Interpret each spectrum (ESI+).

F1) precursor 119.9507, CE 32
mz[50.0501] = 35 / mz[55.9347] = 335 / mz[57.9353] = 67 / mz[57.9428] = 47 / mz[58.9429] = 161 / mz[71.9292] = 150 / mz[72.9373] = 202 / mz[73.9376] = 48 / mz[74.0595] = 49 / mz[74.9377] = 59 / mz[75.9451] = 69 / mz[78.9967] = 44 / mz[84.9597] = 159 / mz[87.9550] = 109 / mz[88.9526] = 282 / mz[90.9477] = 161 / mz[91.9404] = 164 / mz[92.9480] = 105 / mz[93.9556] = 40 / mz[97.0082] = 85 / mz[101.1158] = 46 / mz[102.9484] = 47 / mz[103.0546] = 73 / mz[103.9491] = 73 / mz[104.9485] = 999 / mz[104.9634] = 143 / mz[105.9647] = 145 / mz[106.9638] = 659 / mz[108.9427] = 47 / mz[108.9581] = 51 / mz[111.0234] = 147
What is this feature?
Reads as inorganic or metal-containing ion. The spectrum may be mixed. Observed at 8.0 min.

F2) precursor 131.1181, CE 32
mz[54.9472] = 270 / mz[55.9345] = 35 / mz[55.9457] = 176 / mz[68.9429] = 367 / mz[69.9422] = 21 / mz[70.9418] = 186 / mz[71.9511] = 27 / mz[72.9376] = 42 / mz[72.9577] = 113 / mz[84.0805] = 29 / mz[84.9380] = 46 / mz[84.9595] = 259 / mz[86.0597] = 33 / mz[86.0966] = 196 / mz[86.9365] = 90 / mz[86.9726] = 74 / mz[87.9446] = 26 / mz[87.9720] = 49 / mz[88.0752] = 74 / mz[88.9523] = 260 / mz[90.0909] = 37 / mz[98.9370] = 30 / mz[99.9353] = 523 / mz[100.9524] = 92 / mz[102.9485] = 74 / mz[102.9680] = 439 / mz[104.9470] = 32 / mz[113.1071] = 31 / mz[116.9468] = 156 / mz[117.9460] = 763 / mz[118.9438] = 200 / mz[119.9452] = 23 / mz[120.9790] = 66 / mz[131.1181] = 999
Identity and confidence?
Reads as inorganic or metal-containing ion. The spectrum may be mixed. Observed at 8.0 min.

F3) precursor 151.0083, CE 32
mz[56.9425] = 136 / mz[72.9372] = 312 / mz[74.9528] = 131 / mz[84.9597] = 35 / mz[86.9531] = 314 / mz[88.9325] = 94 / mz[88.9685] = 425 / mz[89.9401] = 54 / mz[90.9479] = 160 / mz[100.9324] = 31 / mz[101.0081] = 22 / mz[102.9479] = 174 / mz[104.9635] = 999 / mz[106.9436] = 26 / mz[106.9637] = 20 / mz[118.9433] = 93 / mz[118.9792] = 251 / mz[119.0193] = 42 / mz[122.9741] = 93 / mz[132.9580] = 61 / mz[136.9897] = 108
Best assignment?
Reads as inorganic or metal-containing ion. Observed at 8.0 min.

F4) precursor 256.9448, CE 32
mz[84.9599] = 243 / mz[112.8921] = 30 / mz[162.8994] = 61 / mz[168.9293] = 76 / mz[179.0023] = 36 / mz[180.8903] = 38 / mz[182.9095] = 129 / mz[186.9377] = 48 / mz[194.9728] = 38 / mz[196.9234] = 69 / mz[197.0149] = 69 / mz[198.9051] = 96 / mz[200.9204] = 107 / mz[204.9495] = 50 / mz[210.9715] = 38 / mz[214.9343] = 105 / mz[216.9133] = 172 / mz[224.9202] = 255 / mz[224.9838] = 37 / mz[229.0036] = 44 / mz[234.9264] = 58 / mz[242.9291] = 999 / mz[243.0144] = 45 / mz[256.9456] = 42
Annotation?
Reads as inorganic or metal-containing ion. Observed at 8.0 min.

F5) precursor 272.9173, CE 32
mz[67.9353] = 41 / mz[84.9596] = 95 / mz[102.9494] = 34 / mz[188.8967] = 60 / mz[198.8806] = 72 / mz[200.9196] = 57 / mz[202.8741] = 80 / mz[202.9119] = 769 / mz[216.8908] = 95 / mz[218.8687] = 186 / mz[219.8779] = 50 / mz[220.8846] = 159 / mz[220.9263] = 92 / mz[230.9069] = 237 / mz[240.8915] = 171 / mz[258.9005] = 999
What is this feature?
Reads as inorganic or metal-containing ion. Observed at 8.0 min.

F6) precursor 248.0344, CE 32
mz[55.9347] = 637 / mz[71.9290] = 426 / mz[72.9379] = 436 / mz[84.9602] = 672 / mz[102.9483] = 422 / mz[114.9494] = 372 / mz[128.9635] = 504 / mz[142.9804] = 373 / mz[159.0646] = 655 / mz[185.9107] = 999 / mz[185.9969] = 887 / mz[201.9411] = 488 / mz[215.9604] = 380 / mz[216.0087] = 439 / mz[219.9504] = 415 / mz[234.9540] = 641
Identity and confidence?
Reads as inorganic or metal-containing ion. This scan alone may not settle the call. Observed at 8.0 min.

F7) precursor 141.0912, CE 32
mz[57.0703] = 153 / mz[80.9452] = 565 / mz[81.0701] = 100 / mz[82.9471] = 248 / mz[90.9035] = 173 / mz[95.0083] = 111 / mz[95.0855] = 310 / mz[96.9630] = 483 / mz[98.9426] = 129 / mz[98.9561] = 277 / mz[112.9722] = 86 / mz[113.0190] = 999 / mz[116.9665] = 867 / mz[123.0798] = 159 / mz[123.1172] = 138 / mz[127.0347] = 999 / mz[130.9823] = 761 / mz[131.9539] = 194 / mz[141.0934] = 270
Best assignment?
Ion formula probably C8H13O2+. This spectrum alone may not be enough to confirm it. Some main peaks are unassigned, so the spectrum may be mixed. The spectrum may be mixed. Observed at 8.0 min.

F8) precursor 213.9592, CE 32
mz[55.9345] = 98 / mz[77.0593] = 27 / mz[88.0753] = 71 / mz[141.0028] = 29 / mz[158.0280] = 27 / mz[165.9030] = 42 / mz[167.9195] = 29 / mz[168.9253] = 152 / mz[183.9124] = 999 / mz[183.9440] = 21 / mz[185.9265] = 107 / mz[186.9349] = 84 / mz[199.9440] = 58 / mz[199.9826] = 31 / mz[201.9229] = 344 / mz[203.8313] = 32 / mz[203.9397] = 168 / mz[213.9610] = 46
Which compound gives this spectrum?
Reads as inorganic or metal-containing ion. Observed at 8.0 min.

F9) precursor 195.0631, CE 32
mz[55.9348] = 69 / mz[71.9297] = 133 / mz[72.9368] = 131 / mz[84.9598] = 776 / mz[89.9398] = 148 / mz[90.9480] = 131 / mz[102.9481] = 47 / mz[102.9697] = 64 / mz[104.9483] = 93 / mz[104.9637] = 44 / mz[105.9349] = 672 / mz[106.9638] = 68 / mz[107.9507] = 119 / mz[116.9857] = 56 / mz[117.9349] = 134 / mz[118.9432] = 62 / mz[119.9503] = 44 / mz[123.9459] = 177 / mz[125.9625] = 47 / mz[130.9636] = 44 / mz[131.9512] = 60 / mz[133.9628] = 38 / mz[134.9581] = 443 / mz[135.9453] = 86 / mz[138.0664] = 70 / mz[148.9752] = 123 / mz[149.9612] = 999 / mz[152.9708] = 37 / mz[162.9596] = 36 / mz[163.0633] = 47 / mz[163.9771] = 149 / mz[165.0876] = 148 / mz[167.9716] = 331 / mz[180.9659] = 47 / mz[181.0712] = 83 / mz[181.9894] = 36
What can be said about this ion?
Reads as inorganic or metal-containing ion. The spectrum may be mixed. Observed at 8.0 min.

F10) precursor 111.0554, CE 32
mz[55.0184] = 76 C3H3O+ / mz[55.0545] = 118 C4H7+ / mz[56.0495] = 50 C3H6N+ / mz[68.0496] = 62 C4H6N+ / mz[69.0697] = 84 / mz[78.9944] = 149 / mz[82.0524] = 77 / mz[83.0498] = 77 / mz[83.0602] = 252 C4H7N2+ / mz[83.0858] = 42 / mz[93.0698] = 88 / mz[94.0652] = 53 / mz[111.0552] = 999 precursor
Which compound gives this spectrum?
Likely formula C5H6N2O ([M+H]+, ion C5H7N2O+). The spectrum may be mixed. Observed at 8.0 min.
Possible structures for C5H6N2O [M+H]+ (probability): 44% Imidazole-4-acetaldehyde, O=CCc1c[nH]cn1; 56% none of these

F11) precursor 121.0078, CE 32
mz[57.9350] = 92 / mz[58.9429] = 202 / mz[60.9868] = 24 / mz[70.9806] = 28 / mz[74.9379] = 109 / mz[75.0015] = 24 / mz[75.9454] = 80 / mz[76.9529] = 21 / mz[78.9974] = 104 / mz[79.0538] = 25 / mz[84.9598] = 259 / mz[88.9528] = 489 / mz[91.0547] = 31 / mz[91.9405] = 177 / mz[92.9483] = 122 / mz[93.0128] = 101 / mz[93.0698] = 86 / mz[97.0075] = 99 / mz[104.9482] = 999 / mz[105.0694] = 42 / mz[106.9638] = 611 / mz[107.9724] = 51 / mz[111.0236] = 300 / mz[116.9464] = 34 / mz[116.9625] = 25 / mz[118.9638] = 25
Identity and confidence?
Reads as inorganic or metal-containing ion. The spectrum may be mixed. Observed at 8.0 min.

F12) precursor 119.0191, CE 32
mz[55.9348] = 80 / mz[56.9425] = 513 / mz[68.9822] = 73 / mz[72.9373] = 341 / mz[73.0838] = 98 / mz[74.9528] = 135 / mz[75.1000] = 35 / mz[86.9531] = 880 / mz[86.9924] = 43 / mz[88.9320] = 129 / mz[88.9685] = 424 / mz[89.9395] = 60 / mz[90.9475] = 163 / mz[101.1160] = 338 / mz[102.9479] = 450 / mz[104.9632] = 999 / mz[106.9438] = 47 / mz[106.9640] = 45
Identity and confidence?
Reads as inorganic or metal-containing ion. The spectrum may be mixed. Observed at 8.0 min.

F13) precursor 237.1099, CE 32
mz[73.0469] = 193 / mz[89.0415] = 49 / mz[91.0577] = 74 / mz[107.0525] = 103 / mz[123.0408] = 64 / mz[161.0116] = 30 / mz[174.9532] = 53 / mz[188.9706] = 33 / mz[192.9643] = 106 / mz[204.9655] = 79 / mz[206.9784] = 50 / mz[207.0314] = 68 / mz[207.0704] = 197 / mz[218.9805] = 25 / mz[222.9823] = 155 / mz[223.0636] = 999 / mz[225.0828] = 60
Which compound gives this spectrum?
Reads as siloxane background ion. The spectrum may be mixed. Observed at 8.0 min.

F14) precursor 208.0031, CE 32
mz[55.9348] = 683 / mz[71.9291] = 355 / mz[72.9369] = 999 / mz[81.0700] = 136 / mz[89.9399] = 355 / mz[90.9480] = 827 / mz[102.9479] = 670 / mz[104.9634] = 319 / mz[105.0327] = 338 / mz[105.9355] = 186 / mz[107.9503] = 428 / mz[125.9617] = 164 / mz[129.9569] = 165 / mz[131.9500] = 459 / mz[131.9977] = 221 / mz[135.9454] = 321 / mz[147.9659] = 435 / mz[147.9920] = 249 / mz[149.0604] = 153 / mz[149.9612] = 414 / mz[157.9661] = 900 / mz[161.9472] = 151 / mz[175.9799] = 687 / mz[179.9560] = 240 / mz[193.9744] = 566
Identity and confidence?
Reads as inorganic or metal-containing ion. Observed at 8.1 min.

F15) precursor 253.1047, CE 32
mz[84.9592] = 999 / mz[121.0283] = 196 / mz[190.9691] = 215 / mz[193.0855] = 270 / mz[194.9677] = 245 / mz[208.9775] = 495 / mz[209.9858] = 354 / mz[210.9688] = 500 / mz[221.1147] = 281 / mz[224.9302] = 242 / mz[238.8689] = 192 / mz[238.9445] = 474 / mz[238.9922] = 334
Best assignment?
Reads as inorganic or metal-containing ion. This scan alone may not settle the call. The spectrum may be mixed. Observed at 8.1 min.

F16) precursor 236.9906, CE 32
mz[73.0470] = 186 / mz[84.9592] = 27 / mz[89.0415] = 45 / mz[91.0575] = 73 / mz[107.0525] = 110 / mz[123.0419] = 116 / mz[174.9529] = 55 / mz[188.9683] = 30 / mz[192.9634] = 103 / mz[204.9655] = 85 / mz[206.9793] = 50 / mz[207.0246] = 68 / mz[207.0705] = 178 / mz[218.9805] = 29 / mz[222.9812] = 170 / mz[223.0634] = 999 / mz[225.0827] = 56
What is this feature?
Reads as siloxane background ion. The spectrum may be mixed. Observed at 8.1 min.

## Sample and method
Organism: Homo sapiens
Instrument: Thermo Q Exactive HF-X Orbitrap
Study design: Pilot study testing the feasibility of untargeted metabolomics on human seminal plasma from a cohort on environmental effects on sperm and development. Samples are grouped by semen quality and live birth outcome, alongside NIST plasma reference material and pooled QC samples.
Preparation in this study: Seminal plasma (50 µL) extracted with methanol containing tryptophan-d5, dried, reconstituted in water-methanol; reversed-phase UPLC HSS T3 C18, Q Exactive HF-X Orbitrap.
Material: NIST SRM 1950 blood plasma
Run type: standard
This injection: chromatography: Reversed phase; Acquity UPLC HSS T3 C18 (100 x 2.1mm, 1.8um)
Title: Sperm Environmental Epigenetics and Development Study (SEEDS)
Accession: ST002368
